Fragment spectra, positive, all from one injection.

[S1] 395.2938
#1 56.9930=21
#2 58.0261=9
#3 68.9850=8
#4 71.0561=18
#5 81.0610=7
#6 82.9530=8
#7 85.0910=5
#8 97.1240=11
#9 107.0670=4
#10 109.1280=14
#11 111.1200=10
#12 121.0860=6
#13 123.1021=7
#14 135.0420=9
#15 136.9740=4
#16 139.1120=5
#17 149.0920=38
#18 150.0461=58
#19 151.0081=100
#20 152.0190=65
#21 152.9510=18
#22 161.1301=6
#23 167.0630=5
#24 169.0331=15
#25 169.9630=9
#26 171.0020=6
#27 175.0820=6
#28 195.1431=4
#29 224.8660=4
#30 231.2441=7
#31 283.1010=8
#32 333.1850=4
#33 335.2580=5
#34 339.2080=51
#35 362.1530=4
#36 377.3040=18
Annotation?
Unknown. Retention 19.0 min.

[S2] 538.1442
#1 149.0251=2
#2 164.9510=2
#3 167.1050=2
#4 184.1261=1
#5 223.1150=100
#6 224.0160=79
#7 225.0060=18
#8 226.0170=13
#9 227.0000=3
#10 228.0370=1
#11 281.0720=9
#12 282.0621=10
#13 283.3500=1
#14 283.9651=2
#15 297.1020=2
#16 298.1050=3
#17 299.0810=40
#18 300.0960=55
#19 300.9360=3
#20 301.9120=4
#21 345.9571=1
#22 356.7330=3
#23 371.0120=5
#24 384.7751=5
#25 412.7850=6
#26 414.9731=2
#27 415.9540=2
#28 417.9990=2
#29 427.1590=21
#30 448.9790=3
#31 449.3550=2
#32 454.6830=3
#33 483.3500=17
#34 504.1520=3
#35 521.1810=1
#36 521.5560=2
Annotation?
Likely siloxane background ion. This scan alone may not settle the call. Retention 19.0 min.

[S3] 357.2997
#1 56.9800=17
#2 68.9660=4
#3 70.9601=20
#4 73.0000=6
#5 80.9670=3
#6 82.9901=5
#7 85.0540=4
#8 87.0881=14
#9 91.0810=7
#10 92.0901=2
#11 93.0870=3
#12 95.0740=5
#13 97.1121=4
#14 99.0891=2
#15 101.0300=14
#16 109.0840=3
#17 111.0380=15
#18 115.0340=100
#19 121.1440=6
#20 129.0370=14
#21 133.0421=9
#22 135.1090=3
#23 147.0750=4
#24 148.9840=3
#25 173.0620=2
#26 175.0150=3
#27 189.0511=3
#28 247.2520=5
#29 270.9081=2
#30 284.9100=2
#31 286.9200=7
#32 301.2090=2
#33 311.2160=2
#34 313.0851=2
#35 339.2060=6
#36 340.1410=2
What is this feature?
Composition C21H41O4+; not identified further. This scan alone may not settle the call. Some main peaks are unassigned, so the spectrum may be mixed. Retention 19.0 min.

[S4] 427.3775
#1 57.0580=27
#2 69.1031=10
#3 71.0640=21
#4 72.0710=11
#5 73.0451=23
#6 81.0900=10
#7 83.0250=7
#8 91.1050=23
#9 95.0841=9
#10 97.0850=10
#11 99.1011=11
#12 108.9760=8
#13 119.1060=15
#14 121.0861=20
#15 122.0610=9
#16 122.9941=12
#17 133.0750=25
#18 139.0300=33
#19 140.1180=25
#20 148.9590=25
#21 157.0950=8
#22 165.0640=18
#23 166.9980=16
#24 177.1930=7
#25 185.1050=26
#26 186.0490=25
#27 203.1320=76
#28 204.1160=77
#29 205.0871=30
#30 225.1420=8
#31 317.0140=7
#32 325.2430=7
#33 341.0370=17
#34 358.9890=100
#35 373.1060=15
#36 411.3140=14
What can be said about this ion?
Composition C26H51O4+; not identified further. This scan alone may not settle the call. Some main peaks are unassigned, so the spectrum may be mixed. Retention 19.0 min.

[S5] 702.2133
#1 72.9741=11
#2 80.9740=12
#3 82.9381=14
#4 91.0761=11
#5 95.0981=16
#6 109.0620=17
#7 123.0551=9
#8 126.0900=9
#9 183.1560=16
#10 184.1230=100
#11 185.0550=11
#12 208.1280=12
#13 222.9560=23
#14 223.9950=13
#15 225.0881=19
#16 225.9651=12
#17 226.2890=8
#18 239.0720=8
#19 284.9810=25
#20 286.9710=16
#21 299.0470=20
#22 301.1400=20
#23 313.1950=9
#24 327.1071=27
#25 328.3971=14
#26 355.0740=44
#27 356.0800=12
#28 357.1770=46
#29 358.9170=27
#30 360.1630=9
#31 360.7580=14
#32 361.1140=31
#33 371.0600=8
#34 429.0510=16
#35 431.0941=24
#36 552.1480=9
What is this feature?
Likely siloxane background ion. This scan alone may not settle the call. Retention 19.0 min.

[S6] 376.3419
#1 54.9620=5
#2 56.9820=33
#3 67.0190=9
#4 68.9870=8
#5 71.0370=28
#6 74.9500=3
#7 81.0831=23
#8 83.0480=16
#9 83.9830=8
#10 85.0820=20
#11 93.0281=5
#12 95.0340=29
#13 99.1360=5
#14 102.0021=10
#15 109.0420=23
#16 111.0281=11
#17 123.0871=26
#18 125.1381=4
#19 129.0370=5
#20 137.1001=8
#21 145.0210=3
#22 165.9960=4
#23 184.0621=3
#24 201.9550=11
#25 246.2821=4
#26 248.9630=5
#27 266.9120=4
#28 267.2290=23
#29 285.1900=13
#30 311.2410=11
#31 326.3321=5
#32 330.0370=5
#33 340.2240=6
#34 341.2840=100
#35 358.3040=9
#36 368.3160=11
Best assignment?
Tentative composition C21H46NO4+. Some main peaks are unassigned, so the spectrum may be mixed. Retention 19.0 min.

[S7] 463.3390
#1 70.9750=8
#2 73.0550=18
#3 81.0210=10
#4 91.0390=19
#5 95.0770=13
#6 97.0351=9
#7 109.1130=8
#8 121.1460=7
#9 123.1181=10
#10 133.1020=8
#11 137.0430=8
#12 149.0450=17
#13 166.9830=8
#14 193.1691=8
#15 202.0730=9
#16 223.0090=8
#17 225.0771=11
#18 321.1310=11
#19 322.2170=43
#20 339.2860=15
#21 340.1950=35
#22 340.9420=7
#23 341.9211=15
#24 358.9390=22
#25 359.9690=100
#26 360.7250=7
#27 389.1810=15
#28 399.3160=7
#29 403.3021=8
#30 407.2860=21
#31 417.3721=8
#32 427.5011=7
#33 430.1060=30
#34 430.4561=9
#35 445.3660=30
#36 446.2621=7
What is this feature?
Unknown. Retention 19.0 min.

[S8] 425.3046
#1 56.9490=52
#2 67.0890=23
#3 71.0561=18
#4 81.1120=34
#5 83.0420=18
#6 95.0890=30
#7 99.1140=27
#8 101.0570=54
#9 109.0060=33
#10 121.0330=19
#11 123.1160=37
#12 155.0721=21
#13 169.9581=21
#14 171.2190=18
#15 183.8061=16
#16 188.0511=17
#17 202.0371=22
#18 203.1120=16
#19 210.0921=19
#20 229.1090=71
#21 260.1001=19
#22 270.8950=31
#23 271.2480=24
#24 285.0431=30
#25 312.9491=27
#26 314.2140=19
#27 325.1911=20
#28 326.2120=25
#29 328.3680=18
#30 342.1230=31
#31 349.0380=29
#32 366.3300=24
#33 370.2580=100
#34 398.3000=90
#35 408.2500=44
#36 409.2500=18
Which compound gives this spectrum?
Unknown. Retention 19.0 min.

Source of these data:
Source: Homo sapiens
MS platform: Orbitrap Eclipse
Method: MS/MS in quadrupole linear ion trap
Material: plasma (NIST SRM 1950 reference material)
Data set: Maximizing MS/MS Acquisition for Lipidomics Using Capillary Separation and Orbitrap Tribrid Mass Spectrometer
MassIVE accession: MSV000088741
